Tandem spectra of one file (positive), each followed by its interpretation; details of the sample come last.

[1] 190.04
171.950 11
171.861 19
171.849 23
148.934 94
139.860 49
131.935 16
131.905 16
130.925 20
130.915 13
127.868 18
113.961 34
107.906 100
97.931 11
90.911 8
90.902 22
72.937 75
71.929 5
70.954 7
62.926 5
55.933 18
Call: Reads as inorganic or metal-containing ion. Elutes at 19.6 min.

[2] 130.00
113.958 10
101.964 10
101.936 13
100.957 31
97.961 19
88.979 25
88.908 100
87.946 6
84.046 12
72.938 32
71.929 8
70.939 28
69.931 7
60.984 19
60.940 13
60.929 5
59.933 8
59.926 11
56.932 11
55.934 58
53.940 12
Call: Reads as inorganic or metal-containing ion. The spectrum may be mixed. Elutes at 19.6 min.

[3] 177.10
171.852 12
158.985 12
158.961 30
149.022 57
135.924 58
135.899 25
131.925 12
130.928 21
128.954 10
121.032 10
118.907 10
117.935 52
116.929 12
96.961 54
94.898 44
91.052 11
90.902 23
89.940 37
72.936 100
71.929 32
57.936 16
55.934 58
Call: Reads as inorganic or metal-containing ion. A better scan would help confirm this. Elutes at 19.6 min.

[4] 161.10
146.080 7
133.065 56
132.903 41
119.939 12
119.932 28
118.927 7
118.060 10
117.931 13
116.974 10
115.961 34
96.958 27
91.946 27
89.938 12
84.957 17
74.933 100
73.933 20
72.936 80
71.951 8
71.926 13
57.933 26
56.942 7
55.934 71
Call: Reads as inorganic or metal-containing ion. A better scan would help confirm this. Elutes at 19.6 min.

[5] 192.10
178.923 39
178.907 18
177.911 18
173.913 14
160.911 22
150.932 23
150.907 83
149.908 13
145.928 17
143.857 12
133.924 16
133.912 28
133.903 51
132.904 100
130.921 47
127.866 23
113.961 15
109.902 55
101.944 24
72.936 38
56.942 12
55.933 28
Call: Reads as inorganic or metal-containing ion. Elutes at 19.6 min.

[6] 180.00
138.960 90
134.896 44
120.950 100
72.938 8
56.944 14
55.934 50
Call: Reads as inorganic or metal-containing ion. A better scan would help confirm this. Elutes at 19.6 min.

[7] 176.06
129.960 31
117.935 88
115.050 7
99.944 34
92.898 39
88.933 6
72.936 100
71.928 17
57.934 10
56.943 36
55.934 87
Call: Reads as inorganic or metal-containing ion. Elutes at 19.6 min.

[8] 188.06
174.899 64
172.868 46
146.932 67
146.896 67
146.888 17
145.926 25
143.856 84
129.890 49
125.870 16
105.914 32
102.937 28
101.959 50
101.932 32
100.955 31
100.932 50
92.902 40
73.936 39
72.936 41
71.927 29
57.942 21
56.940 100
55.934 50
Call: Reads as inorganic or metal-containing ion. Elutes at 19.6 min.

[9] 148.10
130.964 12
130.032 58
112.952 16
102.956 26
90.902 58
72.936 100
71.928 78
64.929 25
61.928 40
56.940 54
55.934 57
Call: Reads as inorganic or metal-containing ion. A better scan would help confirm this. Elutes at 19.6 min.

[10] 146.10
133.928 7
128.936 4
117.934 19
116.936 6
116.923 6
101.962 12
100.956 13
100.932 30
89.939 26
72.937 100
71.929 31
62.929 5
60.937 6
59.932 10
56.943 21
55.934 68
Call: Reads as inorganic or metal-containing ion. Elutes at 19.6 min.

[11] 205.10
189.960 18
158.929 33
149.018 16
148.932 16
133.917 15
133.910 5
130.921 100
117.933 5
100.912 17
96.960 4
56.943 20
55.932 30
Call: Reads as inorganic or metal-containing ion. A better scan would help confirm this. Elutes at 19.6 min.

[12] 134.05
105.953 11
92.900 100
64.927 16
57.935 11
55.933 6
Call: Reads as inorganic or metal-containing ion. Elutes at 19.6 min.

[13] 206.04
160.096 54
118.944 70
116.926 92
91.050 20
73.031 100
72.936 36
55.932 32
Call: Reads as inorganic or metal-containing ion. A better scan would help confirm this. Elutes at 19.6 min.

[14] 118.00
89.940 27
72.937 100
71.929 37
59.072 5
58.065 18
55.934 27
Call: Reads as inorganic or metal-containing ion. Elutes at 19.6 min.

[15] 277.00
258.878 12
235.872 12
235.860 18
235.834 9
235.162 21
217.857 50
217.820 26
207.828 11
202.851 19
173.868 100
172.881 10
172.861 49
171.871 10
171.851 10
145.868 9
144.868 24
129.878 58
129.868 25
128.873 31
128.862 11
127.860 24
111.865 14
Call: Reads as inorganic or metal-containing ion. Elutes at 19.6 min.

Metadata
Organism or sample type: Mus musculus
Instrument: ABI Sciex 5600 TripleTOF
Material: serum
Treatment: none (chow diet)
Genotype: Ahr heterozygous (Ahr+/-)
Title: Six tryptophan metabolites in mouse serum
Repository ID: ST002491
